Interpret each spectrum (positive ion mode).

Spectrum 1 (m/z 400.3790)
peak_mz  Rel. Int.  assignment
311.295  100  C20H39O2+ (C4H11NO lost)
312.298  20
400.378  13  C24H50NO3+ (precursor)
-> Tentatively 2-hydroxyethyl-dimethyl-(2-octadecanoyloxyethyl)azanium, CCCCCCCCCCCCCCCCCC(=O)OCC[N+](C)(C)CCO or a related isomer (C24H50NO3, [M]+). Estimated probability 0.59. Observed at 8.6 min.
Chance of each structure for C24H50NO3 [M]+: 2-hydroxyethyl-dimethyl-(2-octadecanoyloxyethyl)azanium, CCCCCCCCCCCCCCCCCC(=O)OCC[N+](C)(C)CCO 0.59; none of these 0.41

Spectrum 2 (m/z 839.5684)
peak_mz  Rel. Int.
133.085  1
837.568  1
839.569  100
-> Tentative composition C41H84NaO15+. This scan alone may not settle the call. Observed at 8.9 min.

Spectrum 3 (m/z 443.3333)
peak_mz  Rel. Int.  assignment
311.292  12  C20H39O2+ (C3H9NaO4 lost)
385.172  4
443.333  100  C23H48NaO6+ (precursor)
-> Ion C23H48NaO6+, likely [M+Na]+ of C23H48O6; structure open. Class: Organooxygen compounds. Another ion of the same compound would help confirm this. Estimated probability 0.89. Observed at 9.0 min.

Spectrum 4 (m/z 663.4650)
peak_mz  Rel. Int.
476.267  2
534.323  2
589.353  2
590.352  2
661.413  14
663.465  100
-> Tentative composition C33H68NaO11+. Another ion of the same compound would help confirm this. Observed at 9.1 min.

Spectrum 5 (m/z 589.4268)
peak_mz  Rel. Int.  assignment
411.360  15  C29H47O+ (C3H14O8 lost)
412.366  3
589.426  100  C32H61O9+ (precursor)
-> Tentative composition C32H61O9+. This scan alone may not settle the call. Estimated probability 0.72. Observed at 9.5 min.
Chance of each structure for C32H60O9 [M+H]+: C=C(C)C(=O)OCCOCCOCCOCCOCCOCCOC(=O)CCCCCCCCCCCCCCC 0.14; none of these 0.86

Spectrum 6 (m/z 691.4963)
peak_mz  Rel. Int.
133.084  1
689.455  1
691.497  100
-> Tentative composition C35H72NaO11+. Another ion of the same compound would help confirm this. Observed at 9.9 min.

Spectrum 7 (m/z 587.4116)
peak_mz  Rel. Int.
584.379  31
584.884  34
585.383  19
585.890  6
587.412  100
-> Composition C30H60NaO9+; not identified further. Another ion of the same compound would help confirm this. Observed at 10.0 min.

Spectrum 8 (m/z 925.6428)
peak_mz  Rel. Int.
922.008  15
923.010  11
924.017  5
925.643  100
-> Tentative composition C46H94NaO16+. Another ion of the same compound would help confirm this. Observed at 10.2 min.

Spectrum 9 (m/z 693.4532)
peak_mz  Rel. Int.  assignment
211.094  11
437.215  11  C21H34NaO8+
505.349  14
506.347  8
691.505  5
693.454  100  C37H66NaO10+ (precursor)
-> Tentative composition C37H66NaO10+. Observed at 11.0 min.

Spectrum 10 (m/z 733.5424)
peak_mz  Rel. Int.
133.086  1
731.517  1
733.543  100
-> Tentative composition C38H78NaO11+. This scan alone may not settle the call. Observed at 11.3 min.

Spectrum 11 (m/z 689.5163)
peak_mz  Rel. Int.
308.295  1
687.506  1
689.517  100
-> Tentative composition C38H74O8P+. This scan alone may not settle the call. Observed at 11.3 min.

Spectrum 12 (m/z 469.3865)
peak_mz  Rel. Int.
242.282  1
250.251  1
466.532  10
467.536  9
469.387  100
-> Composition C26H54NaO5+; not identified further. Another ion of the same compound would help confirm this. Observed at 11.5 min.

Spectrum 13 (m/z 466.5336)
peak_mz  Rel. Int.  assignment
242.282  5  C16H36N+
270.318  3  C18H40N+ (C14H28 lost)
466.534  100  C32H68N+ (precursor)
-> Composition C32H68N+; not identified further. Class: Organonitrogen compounds. This scan alone may not settle the call. Estimated probability 0.95. Observed at 11.5 min.

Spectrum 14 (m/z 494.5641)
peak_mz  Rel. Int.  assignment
195.123  1
242.286  1  C16H36N+
270.314  6  C18H40N+
271.319  2
298.345  1  C20H44N+ (C14H28 lost)
494.564  100  C34H72N+ (precursor)
-> Tentatively Dihexadecyldimethylammonium, CCCCCCCCCCCCCCCC[N+](C)(C)CCCCCCCCCCCCCCCC or a related isomer (C34H72N, [M]+). Estimated probability 0.52. Observed at 12.2 min.
Chance of each structure for C34H72N [M]+: Dihexadecyldimethylammonium, CCCCCCCCCCCCCCCC[N+](C)(C)CCCCCCCCCCCCCCCC 0.52; bis(2-hexyldecyl)-dimethylazanium, CCCCCCCCC(CCCCCC)C[N+](C)(C)CC(CCCCCC)CCCCCCCC 0.04; dimethyl-octadecyl-tetradecylazanium, CCCCCCCCCCCCCCCCCC[N+](C)(C)CCCCCCCCCCCCCC 0.03; none of these 0.41

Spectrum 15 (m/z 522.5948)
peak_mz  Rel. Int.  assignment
270.316  4  C18H40N+
298.347  8  C20H44N+
520.576  11
522.595  100  C36H76N+ (precursor)
-> Composition C36H76N+; not identified further. Class: Organonitrogen compounds. Estimated probability 0.94. Observed at 13.3 min.
Chance of each structure for C36H76N [M]+: hexadecyl-dimethyl-octadecylazanium, CCCCCCCCCCCCCCCCCC[N+](C)(C)CCCCCCCCCCCCCCCC 0.19; hexadecan-2-yl-dimethyl-octadecylazanium, CCCCCCCCCCCCCCCCCC[N+](C)(C)C(C)CCCCCCCCCCCCCC 0.05; hexadecyl-dimethyl-octadecan-2-ylazanium, CCCCCCCCCCCCCCCCC(C)[N+](C)(C)CCCCCCCCCCCCCCCC 0.05; none of these 0.71

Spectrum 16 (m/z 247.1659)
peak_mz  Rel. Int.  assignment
107.060  9  C6H7N2+ (C6H12N4 lost)
124.087  100  C6H10N3+ (C6H9N3 lost)
125.089  6
148.086  36  C8H10N3+ (C4H9N3 lost)
165.113  12  C8H13N4+ (C4H6N2 lost)
-> Tentative composition C12H19N6+. Estimated probability 0.74. Observed at 14.2 min.

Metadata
Species named by the depositors: Homo sapiens
Acquired on: maXis
Health: no asthma
Material: child mattress dust
Project: Mattress Dust
Keywords: asthma
MassIVE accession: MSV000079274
